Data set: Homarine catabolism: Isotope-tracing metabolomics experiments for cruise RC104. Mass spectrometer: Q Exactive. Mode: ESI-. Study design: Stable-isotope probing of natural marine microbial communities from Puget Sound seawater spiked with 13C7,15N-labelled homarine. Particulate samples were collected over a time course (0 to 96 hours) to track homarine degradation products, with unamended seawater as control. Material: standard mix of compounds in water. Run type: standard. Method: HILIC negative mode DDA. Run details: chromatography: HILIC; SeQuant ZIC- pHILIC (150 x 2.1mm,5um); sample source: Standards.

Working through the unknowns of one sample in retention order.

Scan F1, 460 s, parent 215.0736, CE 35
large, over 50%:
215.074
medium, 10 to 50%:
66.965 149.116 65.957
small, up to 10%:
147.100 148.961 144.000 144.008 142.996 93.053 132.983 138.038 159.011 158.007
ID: Precursor loses C4H8 to 159.011.

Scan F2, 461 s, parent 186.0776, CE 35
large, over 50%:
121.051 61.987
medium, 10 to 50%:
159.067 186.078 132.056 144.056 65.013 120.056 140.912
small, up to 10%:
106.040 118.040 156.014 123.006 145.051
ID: Ion formula probably C9H8N5-. This scan alone may not settle the call. Confidence 0.82.
Fragment ions: 65.013 C3HN2- (C6H7N3 lost); 106.040 C5H4N3- (C4H4N2 lost); 118.040 C6H4N3- (C3H4N2 lost); 120.056 C6H6N3- (C3H2N2 lost); 121.051 C5H5N4- (C4H3N lost); 132.056 C7H6N3- (C2H2N2 lost); 144.056 C8H6N3- (CH2N2 lost); 145.051 C7H5N4- (C2H3N lost); 159.067 C8H7N4- (HCN lost); 186.078 C9H8N5- precursor

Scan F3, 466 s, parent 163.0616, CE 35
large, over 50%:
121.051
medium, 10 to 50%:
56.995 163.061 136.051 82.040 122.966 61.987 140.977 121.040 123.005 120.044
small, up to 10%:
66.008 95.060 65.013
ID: Ion formula probably C7H7N4O-. The call may need more than this one scan. Confidence 0.83.
Fragment ions: 65.013 C3HN2- (C4H6N2O lost); 82.040 C3H4N3- (C4H3NO lost); 95.060 C5H7N2- (C2N2O lost); 121.040 C6H5N2O- (CH2N2 lost); 121.051 C5H5N4- (C2H2O lost); 136.051 C6H6N3O- (HCN lost); 163.061 C7H7N4O- precursor

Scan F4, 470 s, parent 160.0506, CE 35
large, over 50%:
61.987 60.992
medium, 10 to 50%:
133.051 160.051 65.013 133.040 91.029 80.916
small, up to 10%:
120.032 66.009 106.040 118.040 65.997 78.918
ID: By mass alone: 91.029 C5H3N2-. The spectrum may be mixed.

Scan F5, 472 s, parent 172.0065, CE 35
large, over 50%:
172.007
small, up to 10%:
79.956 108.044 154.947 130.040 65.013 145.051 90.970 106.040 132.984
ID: Reads as inorganic or metal-containing ion. Confidence 0.80.

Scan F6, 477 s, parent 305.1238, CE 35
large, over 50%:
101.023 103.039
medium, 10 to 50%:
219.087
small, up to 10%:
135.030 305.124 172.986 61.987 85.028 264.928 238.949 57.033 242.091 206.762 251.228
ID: Ion formula probably C13H21O8-. Confidence 0.74.
Fragment ions: 85.028 C4H5O2-; 101.023 C4H5O3-; 103.039 C4H7O3-; 305.124 C13H21O8- precursor

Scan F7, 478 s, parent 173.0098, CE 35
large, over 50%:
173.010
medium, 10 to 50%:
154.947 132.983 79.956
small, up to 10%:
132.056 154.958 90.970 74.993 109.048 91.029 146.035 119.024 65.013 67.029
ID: By mass alone: 91.029 C5H3N2-, 67.029 C3H3N2-. The spectrum may be mixed.

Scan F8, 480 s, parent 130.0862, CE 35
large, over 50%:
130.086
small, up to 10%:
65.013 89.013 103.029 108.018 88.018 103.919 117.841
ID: Ion formula probably C6H12NO2-. This scan alone may not settle the call.

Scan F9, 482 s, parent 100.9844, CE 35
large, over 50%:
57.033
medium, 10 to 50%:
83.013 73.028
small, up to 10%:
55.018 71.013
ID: No confident match or formula. The spectrum may be mixed.

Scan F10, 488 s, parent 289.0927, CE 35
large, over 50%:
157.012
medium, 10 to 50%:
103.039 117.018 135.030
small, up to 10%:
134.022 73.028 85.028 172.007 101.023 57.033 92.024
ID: By mass alone: 103.039 C4H7O3-, 73.028 C3H5O2-.

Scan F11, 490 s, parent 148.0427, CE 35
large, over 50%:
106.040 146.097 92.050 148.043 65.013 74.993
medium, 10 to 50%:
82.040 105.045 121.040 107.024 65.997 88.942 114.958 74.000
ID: Unknown.

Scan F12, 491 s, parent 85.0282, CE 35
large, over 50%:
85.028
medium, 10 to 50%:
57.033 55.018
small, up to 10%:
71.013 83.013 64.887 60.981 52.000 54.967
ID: Precursor loses CO to 57.033, CH2O to 55.018. By mass alone: 83.013 C4H3O2-, 71.013 C3H3O2-, 57.033 C3H5O-, 55.018 C3H3O-.

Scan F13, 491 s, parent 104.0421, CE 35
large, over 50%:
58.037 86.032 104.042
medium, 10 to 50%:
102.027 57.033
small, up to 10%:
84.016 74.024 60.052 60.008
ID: Precursor loses H2O to 86.032, CH2O2 to 58.037.

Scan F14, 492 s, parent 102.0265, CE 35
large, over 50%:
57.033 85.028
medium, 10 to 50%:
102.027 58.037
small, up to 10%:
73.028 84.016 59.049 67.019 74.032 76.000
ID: No annotation.

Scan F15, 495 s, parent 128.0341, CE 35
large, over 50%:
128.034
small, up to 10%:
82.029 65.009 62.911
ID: Composition C5H6NO3-; not identified further. This scan alone may not settle the call. Confidence 0.92.
Fragment ions: 82.029 C4H4NO- (CH2O2 lost); 128.034 C5H6NO3- precursor

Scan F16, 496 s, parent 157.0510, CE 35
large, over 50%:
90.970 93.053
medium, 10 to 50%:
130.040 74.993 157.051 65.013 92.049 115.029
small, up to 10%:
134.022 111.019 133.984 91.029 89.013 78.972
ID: Ion formula probably C7H9O4-. This ion alone may not settle the call. Some main peaks are unassigned, so the spectrum may be mixed. The spectrum may be mixed.

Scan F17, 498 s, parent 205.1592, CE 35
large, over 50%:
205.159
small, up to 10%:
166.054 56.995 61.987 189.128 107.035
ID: Ion formula probably C14H21O-.

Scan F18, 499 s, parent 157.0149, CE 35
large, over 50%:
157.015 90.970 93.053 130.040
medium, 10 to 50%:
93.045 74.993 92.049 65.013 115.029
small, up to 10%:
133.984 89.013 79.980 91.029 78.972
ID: By mass alone: 93.045 C5H5N2-, 92.049 C6H6N-, 91.029 C5H3N2-. The spectrum may be mixed.

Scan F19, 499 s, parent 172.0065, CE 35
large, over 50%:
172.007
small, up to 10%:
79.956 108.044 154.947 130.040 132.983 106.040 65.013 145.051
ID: Reads as inorganic or metal-containing ion. Confidence 0.80.

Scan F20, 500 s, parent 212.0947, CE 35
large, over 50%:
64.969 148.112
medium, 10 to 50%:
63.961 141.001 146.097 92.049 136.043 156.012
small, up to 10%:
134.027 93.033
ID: By mass alone: 148.112 C10H14N-, 146.097 C10H12N-, 92.049 C6H6N-. The spectrum may be mixed.

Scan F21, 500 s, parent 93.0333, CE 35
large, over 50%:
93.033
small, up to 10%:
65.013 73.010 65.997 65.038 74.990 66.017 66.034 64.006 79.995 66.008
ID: Precursor loses CO to 65.038. By mass alone: 65.038 C5H5-.

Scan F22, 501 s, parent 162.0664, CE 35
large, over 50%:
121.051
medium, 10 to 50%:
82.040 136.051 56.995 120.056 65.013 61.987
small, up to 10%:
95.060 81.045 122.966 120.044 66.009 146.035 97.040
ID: Precursor loses C2H2O to 120.056. By mass alone: 95.060 C5H7N2-, 81.045 C4H5N2-.

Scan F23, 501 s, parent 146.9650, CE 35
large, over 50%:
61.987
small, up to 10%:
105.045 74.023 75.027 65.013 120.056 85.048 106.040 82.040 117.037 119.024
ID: Reads as inorganic or metal-containing ion. This scan alone may not settle the call. Confidence 0.67.

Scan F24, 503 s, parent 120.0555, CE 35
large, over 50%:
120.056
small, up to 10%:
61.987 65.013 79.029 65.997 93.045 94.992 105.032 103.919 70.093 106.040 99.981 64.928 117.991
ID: Precursor loses HCN to 93.045. By mass alone: 93.045 C5H5N2-, 79.029 C4H3N2-.

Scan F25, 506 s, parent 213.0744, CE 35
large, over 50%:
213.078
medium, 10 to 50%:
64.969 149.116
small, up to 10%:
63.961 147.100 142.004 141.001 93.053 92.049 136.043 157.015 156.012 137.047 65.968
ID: By mass alone: 92.049 C6H6N-. The spectrum may be mixed.

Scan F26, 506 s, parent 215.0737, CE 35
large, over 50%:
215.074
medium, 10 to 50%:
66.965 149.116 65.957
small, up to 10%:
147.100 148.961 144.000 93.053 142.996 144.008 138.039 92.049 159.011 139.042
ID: Unknown.

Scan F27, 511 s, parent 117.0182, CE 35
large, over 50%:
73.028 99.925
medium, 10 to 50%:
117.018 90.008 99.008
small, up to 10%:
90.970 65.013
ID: Precursor loses CO2 to 73.028. By mass alone: 99.008 C4H3O3-, 73.028 C3H5O2-. The spectrum may be mixed.

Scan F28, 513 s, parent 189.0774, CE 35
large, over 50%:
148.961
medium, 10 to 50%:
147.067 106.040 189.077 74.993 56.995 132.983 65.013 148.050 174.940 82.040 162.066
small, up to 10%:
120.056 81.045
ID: Precursor loses C2H2O to 147.067. By mass alone: 81.045 C4H5N2-.

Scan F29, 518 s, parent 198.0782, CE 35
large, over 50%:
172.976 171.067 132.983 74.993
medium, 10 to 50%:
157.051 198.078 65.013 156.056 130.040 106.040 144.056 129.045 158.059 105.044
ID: Ion C10H8N5-, likely [M-H]- of C10H9N5; structure open. This scan alone may not settle the call. Confidence 0.88.
Fragment ions: 65.013 C3HN2- (C7H7N3 lost); 105.044 C6H5N2- (C4H3N3 lost); 106.040 C5H4N3- (C5H4N2 lost); 129.045 C8H5N2- (C2H3N3 lost); 130.040 C7H4N3- (C3H4N2 lost); 144.056 C8H6N3- (C2H2N2 lost); 156.056 C9H6N3- (CH2N2 lost); 157.051 C8H5N4- (C2H3N lost); 158.059 C8H6N4-•; 171.067 C9H7N4- (HCN lost); 198.078 C10H8N5- precursor
